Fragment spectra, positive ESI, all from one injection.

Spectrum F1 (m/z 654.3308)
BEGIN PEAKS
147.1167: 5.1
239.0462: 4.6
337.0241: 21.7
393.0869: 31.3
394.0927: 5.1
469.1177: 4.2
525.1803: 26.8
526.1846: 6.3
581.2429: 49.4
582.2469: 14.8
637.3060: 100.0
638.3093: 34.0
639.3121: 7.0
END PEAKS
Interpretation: Tentative composition C33H54NO8P2+. The call may need more than this one scan. Observed at 15.0 min.
Structure candidates for C33H50O8P2 [M+NH4]+, most likely first: CC(C)(C)c1ccc(OP2(=O)OCC3(CO2)COP(=O)(Oc2ccc(C(C)(C)C)cc2C(C)(C)C)OC3)c(C(C)(C)C)c1: 0.30 | not listed: 0.70

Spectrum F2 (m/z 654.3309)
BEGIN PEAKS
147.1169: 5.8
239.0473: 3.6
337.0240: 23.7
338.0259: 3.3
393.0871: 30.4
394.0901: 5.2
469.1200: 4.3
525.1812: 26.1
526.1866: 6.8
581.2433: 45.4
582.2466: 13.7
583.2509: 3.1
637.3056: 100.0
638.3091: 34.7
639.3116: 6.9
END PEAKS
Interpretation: Tentative composition C33H54NO8P2+. The call may need more than this one scan. Observed at 15.0 min.
Structure candidates for C33H50O8P2 [M+NH4]+, most likely first: CC(C)(C)c1ccc(OP2(=O)OCC3(CO2)COP(=O)(Oc2ccc(C(C)(C)C)cc2C(C)(C)C)OC3)c(C(C)(C)C)c1: 0.30 | not listed: 0.70

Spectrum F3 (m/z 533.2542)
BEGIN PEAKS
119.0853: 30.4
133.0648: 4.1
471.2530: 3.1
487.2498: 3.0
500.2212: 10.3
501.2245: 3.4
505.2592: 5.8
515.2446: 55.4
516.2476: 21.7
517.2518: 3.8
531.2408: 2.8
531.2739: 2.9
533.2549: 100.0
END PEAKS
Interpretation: Likely formula C33H32N4O3 ([M+H]+, ion C33H33N4O3+). Class: Tetrapyrroles and derivatives. Observed at 15.1 min.

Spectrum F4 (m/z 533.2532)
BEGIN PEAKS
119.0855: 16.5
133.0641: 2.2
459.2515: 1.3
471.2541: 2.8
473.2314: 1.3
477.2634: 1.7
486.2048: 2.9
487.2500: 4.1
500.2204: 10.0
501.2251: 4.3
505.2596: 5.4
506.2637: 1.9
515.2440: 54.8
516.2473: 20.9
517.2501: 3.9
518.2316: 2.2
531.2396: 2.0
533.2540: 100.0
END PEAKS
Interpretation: Tentative composition C33H33N4O3+. Observed at 15.2 min.

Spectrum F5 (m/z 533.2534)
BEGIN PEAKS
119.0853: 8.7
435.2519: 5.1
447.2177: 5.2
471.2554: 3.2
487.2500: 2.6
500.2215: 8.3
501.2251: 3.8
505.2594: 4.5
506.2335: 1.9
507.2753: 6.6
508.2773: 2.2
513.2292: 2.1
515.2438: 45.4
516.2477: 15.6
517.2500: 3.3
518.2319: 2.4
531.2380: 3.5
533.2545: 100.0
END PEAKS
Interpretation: Candidate ion formulas, none certain: C32H37O7+ (score 0.73, explains 87%); C24H41N2O9S+ (score 0.09, explains 84%). Neutral losses: H2O to 515.2438. Fragments with one fitting formula: 119.0853 C9H11+. Observed at 15.4 min.

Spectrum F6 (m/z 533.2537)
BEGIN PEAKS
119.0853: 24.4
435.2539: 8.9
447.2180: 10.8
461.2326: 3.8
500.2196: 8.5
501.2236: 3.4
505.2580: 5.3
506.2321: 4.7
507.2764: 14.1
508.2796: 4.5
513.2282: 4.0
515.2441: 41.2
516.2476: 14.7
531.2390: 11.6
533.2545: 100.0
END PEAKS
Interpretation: Candidate ion formulas, none certain: C32H37O7+ (score 0.81, explains 87%). Neutral losses: H2O to 515.2441, CO to 505.2580. Fragments with one fitting formula: 119.0853 C9H11+. Observed at 15.4 min.

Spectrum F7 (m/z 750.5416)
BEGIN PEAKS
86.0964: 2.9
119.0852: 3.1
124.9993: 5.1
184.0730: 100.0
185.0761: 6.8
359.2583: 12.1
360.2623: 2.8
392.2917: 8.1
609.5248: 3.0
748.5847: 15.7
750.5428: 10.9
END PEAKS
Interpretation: Tentative composition C43H77NO7P+. Class: Glycerophospholipids. Observed at 15.4 min.

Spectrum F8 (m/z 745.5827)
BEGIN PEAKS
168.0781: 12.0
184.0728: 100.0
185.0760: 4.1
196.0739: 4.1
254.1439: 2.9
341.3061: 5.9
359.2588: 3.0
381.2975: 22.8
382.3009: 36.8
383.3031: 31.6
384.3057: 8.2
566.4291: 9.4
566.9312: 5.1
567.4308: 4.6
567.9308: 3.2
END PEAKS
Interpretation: Candidate ion formulas, none certain: C41H82N2O7P+ (score 0.21, explains 88%). Observed at 15.6 min.

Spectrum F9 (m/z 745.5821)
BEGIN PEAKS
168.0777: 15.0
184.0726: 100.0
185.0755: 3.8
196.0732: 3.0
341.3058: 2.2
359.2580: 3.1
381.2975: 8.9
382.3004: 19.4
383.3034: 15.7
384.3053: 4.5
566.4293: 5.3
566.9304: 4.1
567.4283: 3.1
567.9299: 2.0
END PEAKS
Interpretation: Candidate ion formulas, none certain: C41H82N2O7P+ (score 0.17, explains 92%). Observed at 15.7 min.

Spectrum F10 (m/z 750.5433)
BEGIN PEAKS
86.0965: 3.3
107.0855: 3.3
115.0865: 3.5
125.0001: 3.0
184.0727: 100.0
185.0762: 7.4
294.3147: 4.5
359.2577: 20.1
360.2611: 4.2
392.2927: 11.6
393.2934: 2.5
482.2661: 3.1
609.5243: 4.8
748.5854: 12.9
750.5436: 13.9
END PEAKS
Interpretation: Tentative composition C43H77NO7P+. Class: Glycerophospholipids. Observed at 16.0 min.

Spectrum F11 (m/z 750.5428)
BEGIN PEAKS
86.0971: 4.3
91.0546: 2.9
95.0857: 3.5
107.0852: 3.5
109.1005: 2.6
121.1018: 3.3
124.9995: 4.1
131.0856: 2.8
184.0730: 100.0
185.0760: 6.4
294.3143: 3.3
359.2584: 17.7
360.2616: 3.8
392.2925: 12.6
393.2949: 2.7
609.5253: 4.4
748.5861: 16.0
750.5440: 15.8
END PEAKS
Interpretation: Tentative composition C43H77NO7P+. Class: Glycerophospholipids. Observed at 16.0 min.

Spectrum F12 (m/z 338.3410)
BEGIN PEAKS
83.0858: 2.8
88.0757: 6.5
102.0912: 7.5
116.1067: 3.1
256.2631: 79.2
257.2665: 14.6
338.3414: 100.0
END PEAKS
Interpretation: Likely N-cyclohexylhexadecanamide, CCCCCCCCCCCCCCCC(=O)NC1CCCCC1 or a close isomer (C22H43NO, [M+H]+). Class: Fatty Acyls. Observed at 16.5 min.
Structure candidates for C22H43NO [M+H]+, most likely first: N-cyclohexylhexadecanamide, CCCCCCCCCCCCCCCC(=O)NC1CCCCC1: 0.75 | not listed: 0.25

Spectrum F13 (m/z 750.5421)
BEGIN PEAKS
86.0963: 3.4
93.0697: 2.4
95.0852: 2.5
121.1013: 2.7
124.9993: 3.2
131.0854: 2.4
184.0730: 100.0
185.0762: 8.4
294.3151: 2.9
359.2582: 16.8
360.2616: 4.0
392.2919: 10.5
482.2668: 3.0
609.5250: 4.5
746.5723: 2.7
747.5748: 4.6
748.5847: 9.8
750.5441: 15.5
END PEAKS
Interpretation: Tentative composition C43H77NO7P+. Class: Glycerophospholipids. Observed at 16.5 min.

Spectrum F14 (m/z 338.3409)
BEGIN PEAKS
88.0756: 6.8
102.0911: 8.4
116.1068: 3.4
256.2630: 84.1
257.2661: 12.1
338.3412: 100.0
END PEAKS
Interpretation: Likely N-cyclohexylhexadecanamide, CCCCCCCCCCCCCCCC(=O)NC1CCCCC1 or a close isomer (C22H43NO, [M+H]+). Class: Fatty Acyls. Observed at 16.5 min.
Structure candidates for C22H43NO [M+H]+, most likely first: N-cyclohexylhexadecanamide, CCCCCCCCCCCCCCCC(=O)NC1CCCCC1: 0.75 | not listed: 0.25

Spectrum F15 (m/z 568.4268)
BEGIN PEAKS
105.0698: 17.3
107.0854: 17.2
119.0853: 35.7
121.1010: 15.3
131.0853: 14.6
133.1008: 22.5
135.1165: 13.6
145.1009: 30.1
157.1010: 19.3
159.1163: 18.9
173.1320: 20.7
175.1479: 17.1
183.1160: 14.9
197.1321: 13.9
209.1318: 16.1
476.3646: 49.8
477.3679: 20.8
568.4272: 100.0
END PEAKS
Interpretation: Candidate ion formulas, none certain: C36H59NO2P+ (score 0.09, explains 100%). Fragments with one fitting formula: 157.1010 C12H13+, 145.1009 C11H13+, 133.1008 C10H13+, 119.0853 C9H11+, 105.0698 C8H9+. Observed at 16.7 min.

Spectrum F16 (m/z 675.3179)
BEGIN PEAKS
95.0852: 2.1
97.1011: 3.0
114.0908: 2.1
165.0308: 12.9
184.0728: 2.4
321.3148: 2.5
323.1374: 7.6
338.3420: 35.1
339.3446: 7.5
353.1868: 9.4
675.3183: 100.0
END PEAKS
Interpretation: Fragments with one fitting formula: 97.1011 C7H13+, 95.0852 C7H11+. Observed at 16.9 min.

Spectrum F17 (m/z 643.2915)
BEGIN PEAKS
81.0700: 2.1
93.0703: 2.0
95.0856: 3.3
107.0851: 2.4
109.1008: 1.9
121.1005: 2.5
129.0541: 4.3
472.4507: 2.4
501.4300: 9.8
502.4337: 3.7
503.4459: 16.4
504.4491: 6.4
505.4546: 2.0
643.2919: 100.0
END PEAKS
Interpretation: Fragments with one fitting formula: 109.1008 C8H13+, 95.0856 C7H11+, 93.0703 C7H9+, 81.0700 C6H9+. Observed at 17.0 min.

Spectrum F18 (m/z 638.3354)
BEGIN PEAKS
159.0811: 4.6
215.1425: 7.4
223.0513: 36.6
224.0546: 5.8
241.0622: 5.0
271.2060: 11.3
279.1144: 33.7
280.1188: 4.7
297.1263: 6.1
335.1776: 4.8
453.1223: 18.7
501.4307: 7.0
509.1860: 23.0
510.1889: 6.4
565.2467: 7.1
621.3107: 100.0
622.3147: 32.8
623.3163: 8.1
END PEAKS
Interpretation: Tentative composition C33H54NO7P2+. Observed at 17.0 min.
Structure candidates for C33H50O7P2 [M+NH4]+, most likely first: CC(C)(C)c1ccc(OP2OCC3(CO2)COP(=O)(Oc2ccc(C(C)(C)C)cc2C(C)(C)C)OC3)c(C(C)(C)C)c1: 0.45 | not listed: 0.55

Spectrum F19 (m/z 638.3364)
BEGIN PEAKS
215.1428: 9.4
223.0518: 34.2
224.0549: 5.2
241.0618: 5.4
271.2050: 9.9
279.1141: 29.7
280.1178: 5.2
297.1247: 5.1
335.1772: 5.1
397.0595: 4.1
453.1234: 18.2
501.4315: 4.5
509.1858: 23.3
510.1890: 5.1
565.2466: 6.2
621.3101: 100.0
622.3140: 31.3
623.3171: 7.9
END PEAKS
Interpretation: Tentative composition C33H54NO7P2+. Observed at 17.1 min.
Structure candidates for C33H50O7P2 [M+NH4]+, most likely first: CC(C)(C)c1ccc(OP2OCC3(CO2)COP(=O)(Oc2ccc(C(C)(C)C)cc2C(C)(C)C)OC3)c(C(C)(C)C)c1: 0.45 | not listed: 0.55

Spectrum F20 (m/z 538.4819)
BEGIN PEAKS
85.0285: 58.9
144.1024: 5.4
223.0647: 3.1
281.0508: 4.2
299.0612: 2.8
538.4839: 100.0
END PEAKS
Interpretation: Tentative composition C33H64NO4+. Class: Fatty Acyls. Observed at 17.1 min.

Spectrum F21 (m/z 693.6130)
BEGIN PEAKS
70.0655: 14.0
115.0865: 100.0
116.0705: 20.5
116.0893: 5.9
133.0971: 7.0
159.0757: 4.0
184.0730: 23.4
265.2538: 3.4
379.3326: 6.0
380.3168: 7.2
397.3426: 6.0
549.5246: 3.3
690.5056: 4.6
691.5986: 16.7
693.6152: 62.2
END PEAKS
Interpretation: Likely formula C42H80N2O5 ([M+H]+, ion C42H81N2O5+). Class: Carboxylic acids and derivatives. Observed at 17.4 min.
Structure candidates for C42H80N2O5 [M+H]+, most likely first: CCCCCCCCCCCCCCCC(CC(=O)NC(CCCN)C(=O)O)OC(=O)CCCCCCCCCC1CC1CCCCCC: 0.24 | CCCCCCCCCC=CCCCCCCCC(=O)OC(CCCCCCCCC)CCCCCCCC(=O)NC(CCCN)C(=O)O: 0.03 | CCCCCCCCC=CCCCCCCCCC(=O)OC(CCCCCCCCCCCCCCC)CC(=O)NC(CCCN)C(=O)O (in silico): 0.03 | not listed: 0.70

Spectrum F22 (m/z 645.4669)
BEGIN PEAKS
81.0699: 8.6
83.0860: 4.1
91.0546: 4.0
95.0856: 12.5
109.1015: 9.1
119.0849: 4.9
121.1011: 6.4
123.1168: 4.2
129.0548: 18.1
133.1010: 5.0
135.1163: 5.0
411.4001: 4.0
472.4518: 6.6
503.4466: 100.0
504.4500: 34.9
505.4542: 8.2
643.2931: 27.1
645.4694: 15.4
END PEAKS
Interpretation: Tentative composition C37H66NaO7+. Observed at 17.4 min.

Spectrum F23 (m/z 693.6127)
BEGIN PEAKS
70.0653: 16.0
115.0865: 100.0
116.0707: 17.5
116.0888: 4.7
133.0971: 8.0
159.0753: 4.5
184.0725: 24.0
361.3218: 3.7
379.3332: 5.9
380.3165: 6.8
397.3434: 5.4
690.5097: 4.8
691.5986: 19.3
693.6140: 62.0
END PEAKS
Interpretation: Likely formula C42H80N2O5 ([M+H]+, ion C42H81N2O5+). Class: Carboxylic acids and derivatives. Observed at 17.4 min.
Structure candidates for C42H80N2O5 [M+H]+, most likely first: CCCCCCCCCCCCCCCC(CC(=O)NC(CCCN)C(=O)O)OC(=O)CCCCCCCCCC1CC1CCCCCC: 0.24 | CCCCCCCCCC=CCCCCCCCC(=O)OC(CCCCCCCCC)CCCCCCCC(=O)NC(CCCN)C(=O)O: 0.03 | CCCCCCCCC=CCCCCCCCCC(=O)OC(CCCCCCCCCCCCCCC)CC(=O)NC(CCCN)C(=O)O (in silico): 0.03 | not listed: 0.70

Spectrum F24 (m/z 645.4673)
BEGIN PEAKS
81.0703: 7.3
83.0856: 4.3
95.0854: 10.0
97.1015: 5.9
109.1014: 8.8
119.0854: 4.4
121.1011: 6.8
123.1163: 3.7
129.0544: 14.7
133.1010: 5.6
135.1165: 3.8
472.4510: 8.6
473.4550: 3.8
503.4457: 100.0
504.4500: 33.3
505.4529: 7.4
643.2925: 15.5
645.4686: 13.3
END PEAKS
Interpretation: Tentative composition C37H66NaO7+. Observed at 17.4 min.

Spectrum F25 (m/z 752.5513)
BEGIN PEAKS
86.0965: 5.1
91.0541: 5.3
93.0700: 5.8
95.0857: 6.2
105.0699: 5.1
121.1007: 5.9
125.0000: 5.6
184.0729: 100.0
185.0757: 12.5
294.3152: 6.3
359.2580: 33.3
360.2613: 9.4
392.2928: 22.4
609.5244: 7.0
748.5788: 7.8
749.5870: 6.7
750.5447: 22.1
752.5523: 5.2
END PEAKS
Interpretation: The ion is C43H79NO7P+. A better scan would help confirm this. Observed at 17.4 min.

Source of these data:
Organism: Aplysinella (sponge)
Study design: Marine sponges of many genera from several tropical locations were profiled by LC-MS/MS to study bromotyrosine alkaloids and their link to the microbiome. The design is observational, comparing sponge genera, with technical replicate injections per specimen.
This injection: setting: Guam; method: C18 reversed phase, positive ESI, Bruker ImpactII Qq-TOF; material: frozen sponge tissue; extract: dichloromethane-methanol (1:1)
Title: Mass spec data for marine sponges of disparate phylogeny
